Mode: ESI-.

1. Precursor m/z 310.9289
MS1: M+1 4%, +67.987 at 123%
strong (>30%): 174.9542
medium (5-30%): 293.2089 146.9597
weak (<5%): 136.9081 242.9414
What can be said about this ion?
Reads as inorganic or metal-containing ion. RT = 11.1 min Energy setting: 25.

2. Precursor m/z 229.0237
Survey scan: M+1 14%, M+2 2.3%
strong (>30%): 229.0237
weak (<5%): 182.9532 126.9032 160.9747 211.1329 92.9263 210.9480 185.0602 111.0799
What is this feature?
Reads as inorganic or metal-containing ion. RT = 11.1 min Energy setting: 25.

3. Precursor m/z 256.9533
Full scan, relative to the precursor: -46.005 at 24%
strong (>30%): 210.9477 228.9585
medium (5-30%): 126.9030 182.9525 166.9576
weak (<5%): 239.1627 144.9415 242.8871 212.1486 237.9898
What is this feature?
Reads as inorganic or metal-containing ion. RT = 11.1 min Energy setting: 25.

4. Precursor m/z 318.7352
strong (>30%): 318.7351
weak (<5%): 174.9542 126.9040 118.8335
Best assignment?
Reads as inorganic or metal-containing ion. A better scan would help confirm this. RT = 11.1 min Energy setting: 25.

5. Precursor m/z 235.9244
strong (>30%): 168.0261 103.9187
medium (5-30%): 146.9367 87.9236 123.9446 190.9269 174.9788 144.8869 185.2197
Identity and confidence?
Reads as inorganic or metal-containing ion. RT = 11.1 min Energy setting: 25.

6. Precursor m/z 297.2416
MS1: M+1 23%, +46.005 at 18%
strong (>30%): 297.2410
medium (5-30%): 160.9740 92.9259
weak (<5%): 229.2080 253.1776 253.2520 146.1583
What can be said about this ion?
Tentative composition C18H33O3-. RT = 11.1 min Energy setting: 25.

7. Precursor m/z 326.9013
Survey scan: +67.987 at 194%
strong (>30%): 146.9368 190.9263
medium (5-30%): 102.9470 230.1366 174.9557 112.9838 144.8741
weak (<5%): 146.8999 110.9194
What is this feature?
Reads as inorganic or metal-containing ion. RT = 11.1 min Energy setting: 25.

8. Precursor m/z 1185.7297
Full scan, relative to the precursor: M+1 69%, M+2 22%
strong (>30%): 152.9940 [C3H6O5P-] 279.2310 [C18H31O2-] 433.2315 [C21H38O7P-]
medium (5-30%): 1185.7163 [C63H111O16P2- (precursor)] 78.9572 415.2234 695.4634 535.0383 975.4445 517.8207 112.9841
Which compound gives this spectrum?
Likely formula C63H112O16P2 ([M-H]-, ion C63H111O16P2-). Class: Glycerophospholipids. RT = 11.2 min Energy setting: 25.
Candidates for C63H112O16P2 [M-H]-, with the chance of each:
CCCCCC=CCC=CCCCCCCCC(=O)OCC(O)COP(=O)(O)OCC(O)COP(=O)(O)OCC(COC(=O)CCCCCCCC=CCC=CCCCCC)OC(=O)CCCCCCCC=CCC=CCCCCC: 43%
1,2,2'-trilinoleoyl-,1'-monolysocardiolipin, CCCCCC=CCC=CCCCCCCCC(=O)OCC(COP(=O)(O)OCC(O)COP(=O)(O)OCC(CO)OC(=O)CCCCCCCC=CCC=CCCCCC)OC(=O)CCCCCCCC=CCC=CCCCCC: 15%
other: 42%

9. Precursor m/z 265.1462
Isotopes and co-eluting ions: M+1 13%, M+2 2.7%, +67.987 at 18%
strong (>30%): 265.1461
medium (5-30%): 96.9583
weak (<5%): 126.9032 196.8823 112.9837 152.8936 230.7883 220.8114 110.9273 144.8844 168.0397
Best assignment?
Reads as inorganic or metal-containing ion. RT = 11.2 min Energy setting: 25.

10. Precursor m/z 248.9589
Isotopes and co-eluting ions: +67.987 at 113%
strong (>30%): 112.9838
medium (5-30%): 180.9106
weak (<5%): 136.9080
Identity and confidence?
Tentative composition C10H2O6P-. May be an in-source fragment. Much of the strong signal is not assigned to this ion. RT = 11.2 min Energy setting: 25.

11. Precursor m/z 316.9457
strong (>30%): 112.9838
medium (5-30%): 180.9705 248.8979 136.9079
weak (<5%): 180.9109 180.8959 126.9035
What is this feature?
Reads as inorganic or metal-containing ion. The spectrum may be mixed. RT = 11.2 min Energy setting: 25.

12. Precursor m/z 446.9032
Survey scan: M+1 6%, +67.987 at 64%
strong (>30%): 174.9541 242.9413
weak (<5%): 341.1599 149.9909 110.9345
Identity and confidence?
Reads as inorganic or metal-containing ion. RT = 11.2 min Energy setting: 25.

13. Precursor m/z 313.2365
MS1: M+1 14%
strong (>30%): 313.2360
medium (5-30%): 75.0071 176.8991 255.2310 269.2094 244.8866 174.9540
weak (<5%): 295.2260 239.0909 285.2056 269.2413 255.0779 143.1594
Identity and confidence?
Tentative composition C18H33O4-. RT = 11.2 min Energy setting: 25.

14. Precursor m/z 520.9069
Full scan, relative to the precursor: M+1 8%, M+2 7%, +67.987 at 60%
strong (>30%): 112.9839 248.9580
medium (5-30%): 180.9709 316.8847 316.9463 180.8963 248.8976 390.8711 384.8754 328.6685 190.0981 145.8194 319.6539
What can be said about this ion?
Reads as inorganic or metal-containing ion. RT = 11.2 min Energy setting: 25.

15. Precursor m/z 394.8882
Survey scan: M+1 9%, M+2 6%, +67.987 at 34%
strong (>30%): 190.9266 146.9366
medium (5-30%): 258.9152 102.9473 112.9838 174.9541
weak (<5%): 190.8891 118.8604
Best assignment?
Reads as inorganic or metal-containing ion. RT = 11.2 min Energy setting: 25.

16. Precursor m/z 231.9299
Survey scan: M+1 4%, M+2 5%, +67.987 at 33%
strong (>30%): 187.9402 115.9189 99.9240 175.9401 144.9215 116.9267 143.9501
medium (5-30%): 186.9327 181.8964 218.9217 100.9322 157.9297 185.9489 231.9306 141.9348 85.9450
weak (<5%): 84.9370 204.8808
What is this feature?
Reads as inorganic or metal-containing ion. RT = 11.2 min Energy setting: 25.

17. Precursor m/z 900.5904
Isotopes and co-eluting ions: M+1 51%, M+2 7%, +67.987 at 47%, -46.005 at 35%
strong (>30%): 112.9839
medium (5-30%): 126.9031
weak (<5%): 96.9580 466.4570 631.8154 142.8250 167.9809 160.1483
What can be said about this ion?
Tentative composition C48H87NO12P-. Another ion of the same compound would help confirm this. Much of the strong signal is not assigned to this ion. RT = 11.2 min Energy setting: 25.

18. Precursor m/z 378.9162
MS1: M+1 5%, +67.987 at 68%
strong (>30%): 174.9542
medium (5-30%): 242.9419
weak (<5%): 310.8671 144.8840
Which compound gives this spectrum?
Reads as inorganic or metal-containing ion. RT = 11.2 min Energy setting: 25.

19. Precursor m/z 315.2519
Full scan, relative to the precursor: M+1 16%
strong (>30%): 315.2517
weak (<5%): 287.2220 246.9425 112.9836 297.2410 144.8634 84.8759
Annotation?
Tentative composition C18H35O4-. RT = 11.2 min Energy setting: 25.

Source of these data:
Species: Mus musculus
Mass spectrometer: Thermo Q Exactive Plus Orbitrap
Sample: treatment: normal diet; time: 16 weeks; method: negative mode, reversed phase C18; material: liver; genotype: LBP overexpression knock-in (LBP KI/KI); chromatography: Reversed phase; ACQUITY UPLC CSH C18 (100 x 2.1mm,1.7um)
Title: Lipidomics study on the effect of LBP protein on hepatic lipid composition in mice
